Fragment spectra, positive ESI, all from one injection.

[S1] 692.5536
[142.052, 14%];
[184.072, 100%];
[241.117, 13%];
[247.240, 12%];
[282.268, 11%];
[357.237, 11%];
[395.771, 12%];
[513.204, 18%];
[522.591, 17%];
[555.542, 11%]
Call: Tentative composition C38H79NO7P+. (p = 0.75). Observed at 8.5 min.
Annotated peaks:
- m/z 241.117 C9H22O5P+
- m/z 247.240 C18H31+
- m/z 357.237 C16H38O6P+

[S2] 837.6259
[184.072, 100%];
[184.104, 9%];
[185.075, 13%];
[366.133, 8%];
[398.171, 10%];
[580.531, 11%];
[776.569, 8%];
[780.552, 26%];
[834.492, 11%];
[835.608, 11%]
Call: Likely the lipid PC 36:1;O2 (C44H86NO10P, [M+NH4]+). (p = 0.73). Observed at 8.6 min.

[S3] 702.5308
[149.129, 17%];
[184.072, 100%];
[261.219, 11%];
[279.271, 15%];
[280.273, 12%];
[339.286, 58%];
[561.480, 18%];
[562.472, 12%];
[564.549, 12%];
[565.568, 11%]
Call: Not annotated. Observed at 8.6 min.

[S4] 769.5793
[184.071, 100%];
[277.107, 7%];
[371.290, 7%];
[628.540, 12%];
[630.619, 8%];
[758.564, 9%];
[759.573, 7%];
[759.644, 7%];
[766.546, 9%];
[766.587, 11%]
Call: Tentative composition C43H82N2O7P+. Observed at 8.8 min.

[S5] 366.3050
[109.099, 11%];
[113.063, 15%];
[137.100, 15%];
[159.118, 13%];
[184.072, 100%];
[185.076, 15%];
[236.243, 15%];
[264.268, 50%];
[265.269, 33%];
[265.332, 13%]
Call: Not annotated. Observed at 8.8 min.

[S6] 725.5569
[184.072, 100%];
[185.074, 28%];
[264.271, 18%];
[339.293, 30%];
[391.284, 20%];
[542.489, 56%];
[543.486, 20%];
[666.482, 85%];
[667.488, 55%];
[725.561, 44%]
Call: Neutral losses: C3H9N to 666.482. Observed at 9.4 min.

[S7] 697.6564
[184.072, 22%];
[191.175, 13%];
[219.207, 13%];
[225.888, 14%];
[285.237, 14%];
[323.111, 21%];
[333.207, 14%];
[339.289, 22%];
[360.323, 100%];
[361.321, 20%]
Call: Candidate ion formulas, none certain: C46H85N2O2+ (58% of fragment height). If C46H85N2O2+: assigned ions: 361.321 C23H41N2O+, 360.323 C24H42NO+, 219.207 C11H27N2O2+, 191.175 C9H23N2O2+. Observed at 9.4 min.

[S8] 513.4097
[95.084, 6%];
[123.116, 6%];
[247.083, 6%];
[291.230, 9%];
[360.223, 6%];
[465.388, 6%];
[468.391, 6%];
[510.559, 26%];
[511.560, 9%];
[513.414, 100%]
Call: Neutral losses: CH3NO to 468.391. Fragments with one fitting formula: 123.116 C9H15+. Observed at 9.5 min.

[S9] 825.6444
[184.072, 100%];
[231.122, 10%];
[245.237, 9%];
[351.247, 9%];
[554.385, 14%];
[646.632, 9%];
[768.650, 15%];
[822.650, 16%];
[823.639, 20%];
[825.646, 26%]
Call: Tentative composition C47H90N2O7P+. Observed at 9.6 min.
Annotated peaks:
- m/z 554.385 C30H55N2O5P+•
- m/z 825.646 C47H90N2O7P+ precursor

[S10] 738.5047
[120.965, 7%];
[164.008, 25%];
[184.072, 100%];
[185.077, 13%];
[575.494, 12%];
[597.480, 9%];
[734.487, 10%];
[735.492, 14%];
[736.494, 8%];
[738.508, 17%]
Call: Tentative composition C41H73NO8P+. Likely class: Glycerophospholipids. (p = 0.74). Observed at 10.2 min.

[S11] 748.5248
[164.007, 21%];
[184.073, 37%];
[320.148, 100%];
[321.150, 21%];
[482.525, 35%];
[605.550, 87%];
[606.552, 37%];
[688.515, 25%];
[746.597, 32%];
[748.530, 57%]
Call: Tentative composition C43H75NO7P+. Observed at 10.6 min.

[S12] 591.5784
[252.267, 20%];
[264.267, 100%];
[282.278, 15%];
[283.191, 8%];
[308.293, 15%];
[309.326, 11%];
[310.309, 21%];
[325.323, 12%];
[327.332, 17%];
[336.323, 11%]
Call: Ion C38H75N2O2+, likely [M+H]+ of C38H74N2O2; structure open. (p = 0.80). Observed at 10.7 min.
Candidates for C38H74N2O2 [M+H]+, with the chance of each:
- N-[2-[[(Z)-octadec-9-enoyl]amino]ethyl]octadecanamide, CCCCCCCCC=CCCCCCCCC(=O)NCCNC(=O)CCCCCCCCCCCCCCCCC (20%)
- CCCCCCCCCCCCCC=CC(O)C(CN1CCCC1)NC(=O)CCCCCCCCCCCCCCC (14%)
- something else (66%)
Annotated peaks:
- m/z 252.267 C17H34N+
- m/z 264.267 C18H34N+
- m/z 282.278 C18H36NO+
- m/z 308.293 C20H38NO+
- m/z 309.326 C20H41N2+
- m/z 310.309 C20H40NO+
- m/z 336.323 C22H42NO+

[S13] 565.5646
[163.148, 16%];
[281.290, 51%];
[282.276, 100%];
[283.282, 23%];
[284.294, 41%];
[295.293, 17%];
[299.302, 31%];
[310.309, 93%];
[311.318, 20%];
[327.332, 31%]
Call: Tentative composition C36H73N2O2+. Observed at 10.9 min.

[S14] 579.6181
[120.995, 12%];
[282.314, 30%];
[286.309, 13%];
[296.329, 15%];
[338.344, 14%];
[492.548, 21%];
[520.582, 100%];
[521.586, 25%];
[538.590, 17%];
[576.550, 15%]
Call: Candidate ion formulas, none certain: C38H79N2O+ (54% of fragment height). Observed at 11.0 min.

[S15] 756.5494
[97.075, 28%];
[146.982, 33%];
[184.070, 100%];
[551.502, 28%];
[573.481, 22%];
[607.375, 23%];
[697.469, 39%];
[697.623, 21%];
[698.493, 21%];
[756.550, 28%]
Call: Tentative composition C42H79NO8P+. Observed at 11.4 min.

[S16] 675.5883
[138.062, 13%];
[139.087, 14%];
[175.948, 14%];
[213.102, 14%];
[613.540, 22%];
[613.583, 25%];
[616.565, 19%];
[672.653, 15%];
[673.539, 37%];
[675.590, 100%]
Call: Tentative composition C43H79O5+. This scan alone may not settle the call. Some main peaks are unassigned, so the spectrum may be mixed. Observed at 11.4 min.

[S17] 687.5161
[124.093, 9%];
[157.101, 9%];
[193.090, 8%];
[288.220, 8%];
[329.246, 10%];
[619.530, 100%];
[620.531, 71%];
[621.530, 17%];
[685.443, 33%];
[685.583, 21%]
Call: Fragments with one fitting formula: 157.101 C12H13+. Observed at 11.6 min.

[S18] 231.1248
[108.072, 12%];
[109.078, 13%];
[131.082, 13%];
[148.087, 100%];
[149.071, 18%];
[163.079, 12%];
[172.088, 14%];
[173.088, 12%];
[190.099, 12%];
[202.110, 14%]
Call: Unassigned. Observed at 12.2 min.

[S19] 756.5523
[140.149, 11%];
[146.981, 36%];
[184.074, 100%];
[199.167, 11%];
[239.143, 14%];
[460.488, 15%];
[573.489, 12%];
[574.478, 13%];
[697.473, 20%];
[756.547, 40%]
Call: Likely the lipid PC 34:3 (C42H78NO8P, [M+H]+). (p = 0.74). Observed at 12.2 min.
Annotated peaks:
- m/z 199.167 C12H23O2+
- m/z 239.143 C17H19O+
- m/z 460.488 C32H62N+
- m/z 697.473 C39H70O8P+ (loss of C3H9N)
- m/z 756.547 C42H79NO8P+ precursor

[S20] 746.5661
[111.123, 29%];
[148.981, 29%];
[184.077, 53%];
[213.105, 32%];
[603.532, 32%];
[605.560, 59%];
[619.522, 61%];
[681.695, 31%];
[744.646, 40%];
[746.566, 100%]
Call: Likely the lipid PC 33:1 (C41H80NO8P, [M+H]+). Observed at 12.3 min.

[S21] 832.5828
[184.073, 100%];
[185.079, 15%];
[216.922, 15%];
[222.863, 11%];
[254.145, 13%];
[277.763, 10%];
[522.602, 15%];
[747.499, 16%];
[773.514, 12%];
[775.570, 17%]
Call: Likely the lipid PC 40:7 (C48H82NO8P, [M+H]+). (p = 0.74). Observed at 13.2 min.
Annotated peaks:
- m/z 773.514 C45H74O8P+ (loss of C3H9N)

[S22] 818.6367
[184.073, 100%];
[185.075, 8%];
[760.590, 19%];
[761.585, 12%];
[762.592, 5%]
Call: Tentative composition C49H89NO6P+. Observed at 13.2 min.
Annotated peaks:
- m/z 761.585 C46H82O6P+ (loss of C3H7N)

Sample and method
Organism or sample type: Homo sapiens
Acquired on: maXis
Clinical group: cystic fibrosis
Material: cystic fibrosis sputum
Treatment: culture in medium at set pH
Dose: pH 5.5
Project: WinCF pH Experiment Dec 2015
